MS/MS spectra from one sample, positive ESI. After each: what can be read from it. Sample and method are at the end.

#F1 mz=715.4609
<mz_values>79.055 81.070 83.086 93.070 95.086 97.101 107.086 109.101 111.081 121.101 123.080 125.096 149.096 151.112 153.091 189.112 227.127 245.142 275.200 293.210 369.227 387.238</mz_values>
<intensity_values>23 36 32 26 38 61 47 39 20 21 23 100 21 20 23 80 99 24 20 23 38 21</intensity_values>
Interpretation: Candidate ion formulas, none certain: C38H67O12+ (score 0.62, explains 96%). If right, neutral C38H66O12, [M+H]+. Under C38H67O12+: peaks explained: 387.238 C20H35O7+, 369.227 C20H33O6+, 293.210 C18H29O3+, 275.200 C18H27O2+, 227.127 C12H19O4+, 189.112 C9H17O4+, 151.112 C10H15O+, 111.081 C7H11O+, 109.101 C8H13+, 107.086 C8H11+, 97.101 C7H13+, 95.086 C7H11+, 93.070 C7H9+, 83.086 C6H11+, 81.070 C6H9+, 79.055 C6H7+. tR 5.2 min.

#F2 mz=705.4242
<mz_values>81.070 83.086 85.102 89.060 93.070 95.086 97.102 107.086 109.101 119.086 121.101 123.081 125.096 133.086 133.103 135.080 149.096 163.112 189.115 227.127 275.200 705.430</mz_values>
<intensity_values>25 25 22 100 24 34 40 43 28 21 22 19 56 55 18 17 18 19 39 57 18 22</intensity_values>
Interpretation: Low-mass fragments fit 119.086 C9H11+, 109.101 C8H13+, 107.086 C8H11+, 97.102 C7H13+, 95.086 C7H11+, 93.070 C7H9+, 89.060 C4H9O2+, 85.102 C6H13+, 83.086 C6H11+, 81.070 C6H9+. tR 5.2 min.

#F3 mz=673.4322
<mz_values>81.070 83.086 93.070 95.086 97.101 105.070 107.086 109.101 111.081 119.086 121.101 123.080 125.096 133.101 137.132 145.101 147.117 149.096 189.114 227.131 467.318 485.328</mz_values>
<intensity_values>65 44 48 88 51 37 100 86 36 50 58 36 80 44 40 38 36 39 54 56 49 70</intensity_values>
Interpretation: Low-mass fragments fit 147.117 C11H15+, 145.101 C11H13+, 137.132 C10H17+, 119.086 C9H11+, 111.081 C7H11O+, 109.101 C8H13+, 107.086 C8H11+, 105.070 C8H9+, 97.101 C7H13+, 95.086 C7H11+, 93.070 C7H9+, 83.086 C6H11+, 81.070 C6H9+. tR 5.2 min.

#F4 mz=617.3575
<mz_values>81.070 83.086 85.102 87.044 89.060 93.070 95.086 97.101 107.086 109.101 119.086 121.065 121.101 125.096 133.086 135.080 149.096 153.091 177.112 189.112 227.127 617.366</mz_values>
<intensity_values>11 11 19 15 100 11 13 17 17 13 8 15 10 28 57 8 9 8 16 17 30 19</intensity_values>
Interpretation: Low-mass fragments fit 121.065 C8H9O+, 119.086 C9H11+, 109.101 C8H13+, 107.086 C8H11+, 97.101 C7H13+, 95.086 C7H11+, 93.070 C7H9+, 89.060 C4H9O2+, 87.044 C4H7O2+, 85.102 C6H13+, 83.086 C6H11+, 81.070 C6H9+. tR 5.2 min.

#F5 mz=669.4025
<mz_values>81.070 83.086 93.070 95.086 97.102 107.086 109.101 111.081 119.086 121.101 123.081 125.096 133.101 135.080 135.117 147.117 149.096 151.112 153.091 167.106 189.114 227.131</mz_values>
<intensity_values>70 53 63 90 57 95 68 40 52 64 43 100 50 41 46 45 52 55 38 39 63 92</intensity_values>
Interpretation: Low-mass fragments fit 151.112 C10H15O+, 147.117 C11H15+, 135.117 C10H15+, 119.086 C9H11+, 111.081 C7H11O+, 109.101 C8H13+, 107.086 C8H11+, 97.102 C7H13+, 95.086 C7H11+, 93.070 C7H9+, 83.086 C6H11+, 81.070 C6H9+. tR 5.2 min.

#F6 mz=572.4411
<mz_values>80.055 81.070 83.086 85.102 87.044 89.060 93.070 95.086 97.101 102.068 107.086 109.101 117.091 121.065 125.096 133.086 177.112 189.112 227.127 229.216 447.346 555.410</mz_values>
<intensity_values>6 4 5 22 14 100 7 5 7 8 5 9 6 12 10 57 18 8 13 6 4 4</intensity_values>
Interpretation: Low-mass fragments fit 121.065 C8H9O+, 117.091 C6H13O2+, 109.101 C8H13+, 107.086 C8H11+, 97.101 C7H13+, 95.086 C7H11+, 93.070 C7H9+, 89.060 C4H9O2+, 87.044 C4H7O2+, 85.102 C6H13+, 83.086 C6H11+. tR 5.2 min.

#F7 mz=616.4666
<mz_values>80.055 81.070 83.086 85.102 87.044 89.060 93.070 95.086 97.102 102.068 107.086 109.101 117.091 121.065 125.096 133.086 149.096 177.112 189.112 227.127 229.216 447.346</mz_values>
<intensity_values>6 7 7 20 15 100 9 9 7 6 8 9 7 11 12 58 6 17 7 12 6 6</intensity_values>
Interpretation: Low-mass fragments fit 121.065 C8H9O+, 117.091 C6H13O2+, 109.101 C8H13+, 107.086 C8H11+, 97.102 C7H13+, 95.086 C7H11+, 93.070 C7H9+, 89.060 C4H9O2+, 87.044 C4H7O2+, 85.102 C6H13+, 83.086 C6H11+, 81.070 C6H9+. tR 5.2 min.

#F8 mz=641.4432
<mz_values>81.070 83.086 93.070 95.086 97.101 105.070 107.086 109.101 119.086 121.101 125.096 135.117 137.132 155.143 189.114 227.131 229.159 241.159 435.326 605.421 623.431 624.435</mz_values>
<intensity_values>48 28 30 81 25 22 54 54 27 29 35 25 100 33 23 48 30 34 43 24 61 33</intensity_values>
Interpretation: Low-mass fragments fit 155.143 C10H19O+, 137.132 C10H17+, 135.117 C10H15+, 119.086 C9H11+, 109.101 C8H13+, 107.086 C8H11+, 105.070 C8H9+, 97.101 C7H13+, 95.086 C7H11+, 93.070 C7H9+, 83.086 C6H11+, 81.070 C6H9+. Candidate ion formulas, none certain: C38H62N2O4P+ (score 0.21, explains 95%). tR 5.2 min.

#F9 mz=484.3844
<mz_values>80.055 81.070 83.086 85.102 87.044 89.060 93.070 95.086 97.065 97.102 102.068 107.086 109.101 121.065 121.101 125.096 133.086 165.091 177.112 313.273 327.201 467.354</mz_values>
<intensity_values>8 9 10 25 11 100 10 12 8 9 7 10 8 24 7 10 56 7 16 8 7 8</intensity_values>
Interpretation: Ion formula probably C24H54NO8+. Confidence 0.56. tR 5.3 min.
Peak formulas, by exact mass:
327.201 C14H31O8+
177.112 C8H17O4+
165.091 C10H13O2+
121.065 C8H9O+
109.101 C8H13+
107.086 C8H11+
97.102 C7H13+
97.065 C6H9O+
95.086 C7H11+
93.070 C7H9+
89.060 C4H9O2+
87.044 C4H7O2+
85.102 C6H13+
83.086 C6H11+
81.070 C6H9+
Chance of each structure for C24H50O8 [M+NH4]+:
CCCCCCCCCCOCCOCCOCCOCCOCCOCCOCCO 40%
something else 60%

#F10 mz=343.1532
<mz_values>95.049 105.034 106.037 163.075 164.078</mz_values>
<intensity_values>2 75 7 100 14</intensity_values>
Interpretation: Likely Di(propylene glycol) dibenzoate, CC(COCC(C)OC(=O)c1ccccc1)OC(=O)c1ccccc1 or a close isomer (C20H22O5, [M+H]+). Confidence 0.84. tR 5.3 min.
Peak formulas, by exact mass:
163.075 C10H11O2+
105.034 C7H5O+
Chance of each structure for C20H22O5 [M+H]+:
Di(propylene glycol) dibenzoate, CC(COCC(C)OC(=O)c1ccccc1)OC(=O)c1ccccc1 31%
2-(2-benzoyloxypropoxy)propyl benzoate, CC(COC(=O)c1ccccc1)OCC(C)OC(=O)c1ccccc1 11%
3-(3-benzoyloxypropoxy)propyl benzoate, O=C(OCCCOCCCOC(=O)c1ccccc1)c1ccccc1 10%
2-(1-benzoyloxypropan-2-yloxy)propyl benzoate, CC(COC(=O)c1ccccc1)OC(C)COC(=O)c1ccccc1 9%
something else 39%

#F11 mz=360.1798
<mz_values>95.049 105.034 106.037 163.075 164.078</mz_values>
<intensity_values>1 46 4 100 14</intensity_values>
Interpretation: Tentatively Di(propylene glycol) dibenzoate, CC(COCC(C)OC(=O)c1ccccc1)OC(=O)c1ccccc1 (C20H22O5, [M+NH4]+). Confidence 0.53. tR 5.3 min.
Peak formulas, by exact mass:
163.075 C10H11O2+
105.034 C7H5O+
Chance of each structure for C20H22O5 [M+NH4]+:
Di(propylene glycol) dibenzoate, CC(COCC(C)OC(=O)c1ccccc1)OC(=O)c1ccccc1 53%
2-(2-benzoyloxypropoxy)propyl benzoate, CC(COC(=O)c1ccccc1)OCC(C)OC(=O)c1ccccc1 14%
2-(1-benzoyloxypropan-2-yloxy)propyl benzoate, CC(COC(=O)c1ccccc1)OC(C)COC(=O)c1ccccc1 6%
3-(3-benzoyloxypropoxy)propyl benzoate, O=C(OCCCOCCCOC(=O)c1ccccc1)c1ccccc1 4%
something else 23%

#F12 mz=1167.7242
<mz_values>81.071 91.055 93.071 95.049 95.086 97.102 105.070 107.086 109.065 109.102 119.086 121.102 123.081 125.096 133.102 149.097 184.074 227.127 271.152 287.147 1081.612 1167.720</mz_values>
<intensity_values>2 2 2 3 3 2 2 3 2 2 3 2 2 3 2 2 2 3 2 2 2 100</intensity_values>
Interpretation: Low-mass fragments fit 109.102 C8H13+, 109.065 C7H9O+, 107.086 C8H11+, 105.070 C8H9+, 97.102 C7H13+, 95.086 C7H11+, 95.049 C6H7O+. tR 5.3 min.

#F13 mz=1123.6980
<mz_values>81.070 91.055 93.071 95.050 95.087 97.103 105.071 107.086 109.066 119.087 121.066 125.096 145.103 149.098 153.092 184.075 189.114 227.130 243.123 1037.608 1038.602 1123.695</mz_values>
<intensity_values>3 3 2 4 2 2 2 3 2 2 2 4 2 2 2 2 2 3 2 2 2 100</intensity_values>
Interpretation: Low-mass fragments fit 107.086 C8H11+, 95.050 C6H7O+, 91.055 C7H7+, 81.070 C6H9+. tR 5.3 min.

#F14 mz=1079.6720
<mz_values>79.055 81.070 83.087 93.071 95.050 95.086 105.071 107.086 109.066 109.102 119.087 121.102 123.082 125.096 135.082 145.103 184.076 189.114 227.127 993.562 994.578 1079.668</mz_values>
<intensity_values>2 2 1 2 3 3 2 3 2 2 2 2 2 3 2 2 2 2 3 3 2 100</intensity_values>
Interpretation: Low-mass fragments fit 109.102 C8H13+, 107.086 C8H11+, 95.086 C7H11+, 95.050 C6H7O+, 81.070 C6H9+. tR 5.4 min.

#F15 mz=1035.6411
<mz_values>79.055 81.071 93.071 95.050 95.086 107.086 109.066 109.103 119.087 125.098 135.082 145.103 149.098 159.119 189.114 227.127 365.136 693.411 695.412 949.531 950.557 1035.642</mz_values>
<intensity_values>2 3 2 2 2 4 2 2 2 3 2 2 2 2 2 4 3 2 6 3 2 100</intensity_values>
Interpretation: Low-mass fragments fit 107.086 C8H11+, 95.086 C7H11+, 81.071 C6H9+. tR 5.4 min.

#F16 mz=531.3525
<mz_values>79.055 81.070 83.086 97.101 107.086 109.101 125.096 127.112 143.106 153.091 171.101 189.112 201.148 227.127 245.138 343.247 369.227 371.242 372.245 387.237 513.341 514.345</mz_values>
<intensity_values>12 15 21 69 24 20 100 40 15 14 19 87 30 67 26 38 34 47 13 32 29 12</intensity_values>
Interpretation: Ion formula probably C28H51O9+. tR 5.4 min.
Peak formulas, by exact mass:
513.341 C28H49O8+
387.237 C20H35O7+
371.242 C20H35O6+
369.227 C20H33O6+
343.247 C19H35O5+
245.138 C12H21O5+
227.127 C12H19O4+
201.148 C11H21O3+
189.112 C9H17O4+
171.101 C9H15O3+
143.106 C8H15O2+
127.112 C8H15O+
109.101 C8H13+
107.086 C8H11+
97.101 C7H13+
83.086 C6H11+
81.070 C6H9+
79.055 C6H7+

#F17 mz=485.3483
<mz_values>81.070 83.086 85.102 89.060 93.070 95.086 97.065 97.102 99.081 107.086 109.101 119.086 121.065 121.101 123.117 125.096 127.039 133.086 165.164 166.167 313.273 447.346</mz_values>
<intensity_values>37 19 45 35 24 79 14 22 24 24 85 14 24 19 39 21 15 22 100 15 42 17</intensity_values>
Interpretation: Ion C27H49O7+, likely [M+H]+ of C27H48O7; structure open. A better scan would help confirm this. Confidence 0.71. tR 5.4 min.
Peak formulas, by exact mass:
313.273 C19H37O3+
165.164 C12H21+
127.039 C6H7O3+
123.117 C9H15+
121.065 C8H9O+
119.086 C9H11+
109.101 C8H13+
107.086 C8H11+
99.081 C6H11O+
97.102 C7H13+
97.065 C6H9O+
95.086 C7H11+
93.070 C7H9+
85.102 C6H13+
83.086 C6H11+
81.070 C6H9+
Chance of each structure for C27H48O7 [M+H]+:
CCCCCCCCCc1ccc(OCCOCCOCCOCCOCCOCCO)cc1 8%
CCCCCCC(C)(C)c1ccc(OCCOCCOCCOCCOCCOCCO)cc1 7%
something else 85%

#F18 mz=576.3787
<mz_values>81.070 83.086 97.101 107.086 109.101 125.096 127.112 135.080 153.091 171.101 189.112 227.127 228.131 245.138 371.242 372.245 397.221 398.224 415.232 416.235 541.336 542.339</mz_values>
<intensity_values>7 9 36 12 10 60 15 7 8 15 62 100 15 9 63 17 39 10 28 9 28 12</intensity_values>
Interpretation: Low-mass fragments fit 127.112 C8H15O+, 109.101 C8H13+, 107.086 C8H11+, 97.101 C7H13+, 83.086 C6H11+, 81.070 C6H9+. tR 5.4 min.

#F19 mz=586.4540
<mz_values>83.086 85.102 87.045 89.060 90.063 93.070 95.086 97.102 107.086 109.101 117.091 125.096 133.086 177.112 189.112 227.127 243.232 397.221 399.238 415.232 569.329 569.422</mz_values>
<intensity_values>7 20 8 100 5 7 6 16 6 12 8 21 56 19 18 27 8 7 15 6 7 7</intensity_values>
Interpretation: Ion formula probably C29H64NO10+. A better scan would help confirm this. Confidence 0.51. tR 5.4 min.
Peak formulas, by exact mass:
243.232 C15H31O2+
227.127 C12H19O4+
189.112 C9H17O4+
177.112 C8H17O4+
117.091 C6H13O2+
109.101 C8H13+
107.086 C8H11+
97.102 C7H13+
95.086 C7H11+
93.070 C7H9+
89.060 C4H9O2+
87.045 C4H7O2+
85.102 C6H13+
83.086 C6H11+
Chance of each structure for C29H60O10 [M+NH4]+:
CCCCCCCCCCCOCCOCCOCCOCCOCCOCCOCCOCCOCCO 27%
something else 73%

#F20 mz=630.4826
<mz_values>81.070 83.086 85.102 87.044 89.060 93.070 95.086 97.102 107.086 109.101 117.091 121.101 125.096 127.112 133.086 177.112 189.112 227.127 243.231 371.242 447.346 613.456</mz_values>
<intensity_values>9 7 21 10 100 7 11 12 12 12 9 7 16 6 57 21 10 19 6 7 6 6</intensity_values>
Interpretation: Low-mass fragments fit 127.112 C8H15O+, 117.091 C6H13O2+, 109.101 C8H13+, 107.086 C8H11+, 97.102 C7H13+, 95.086 C7H11+, 93.070 C7H9+, 89.060 C4H9O2+, 87.044 C4H7O2+, 85.102 C6H13+, 83.086 C6H11+, 81.070 C6H9+. tR 5.4 min.

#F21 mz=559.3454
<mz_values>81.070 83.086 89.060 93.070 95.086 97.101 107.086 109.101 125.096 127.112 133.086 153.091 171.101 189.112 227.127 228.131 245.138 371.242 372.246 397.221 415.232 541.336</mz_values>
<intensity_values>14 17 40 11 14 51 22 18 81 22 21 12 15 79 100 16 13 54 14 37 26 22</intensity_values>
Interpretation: Ion formula probably C29H51O10+. tR 5.4 min.
Peak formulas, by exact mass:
541.336 C29H49O9+
415.232 C21H35O8+
397.221 C21H33O7+
371.242 C20H35O6+
245.138 C12H21O5+
227.127 C12H19O4+
189.112 C9H17O4+
171.101 C9H15O3+
127.112 C8H15O+
109.101 C8H13+
107.086 C8H11+
97.101 C7H13+
95.086 C7H11+
93.070 C7H9+
89.060 C4H9O2+
83.086 C6H11+
81.070 C6H9+

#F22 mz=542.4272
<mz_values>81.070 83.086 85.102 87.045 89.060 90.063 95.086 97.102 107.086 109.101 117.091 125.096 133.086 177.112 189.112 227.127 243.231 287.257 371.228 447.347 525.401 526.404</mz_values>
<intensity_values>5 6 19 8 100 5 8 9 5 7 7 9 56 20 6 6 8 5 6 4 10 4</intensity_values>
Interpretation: Tentatively CCCCCCCCCCCOCCOCCOCCOCCOCCOCCOCCOCCO or a related isomer (C27H56O9, [M+NH4]+). Confidence 0.51. tR 5.4 min.
Peak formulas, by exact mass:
525.401 C27H57O9+
371.228 C16H35O9+
287.257 C17H35O3+
243.231 C15H31O2+
227.127 C12H19O4+
189.112 C9H17O4+
177.112 C8H17O4+
117.091 C6H13O2+
109.101 C8H13+
107.086 C8H11+
97.102 C7H13+
95.086 C7H11+
89.060 C4H9O2+
87.045 C4H7O2+
85.102 C6H13+
83.086 C6H11+
81.070 C6H9+
Chance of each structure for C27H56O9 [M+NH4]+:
CCCCCCCCCCCOCCOCCOCCOCCOCCOCCOCCOCCO 51%
something else 49%

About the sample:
Source given for the study: drinking fountain
Instrument: Q Exactive
Preparation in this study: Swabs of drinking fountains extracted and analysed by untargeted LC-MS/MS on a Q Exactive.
Setting: public drinking fountain
Material: drinking fountain swab
Project: Wide MS Course Human Habitat Group 5
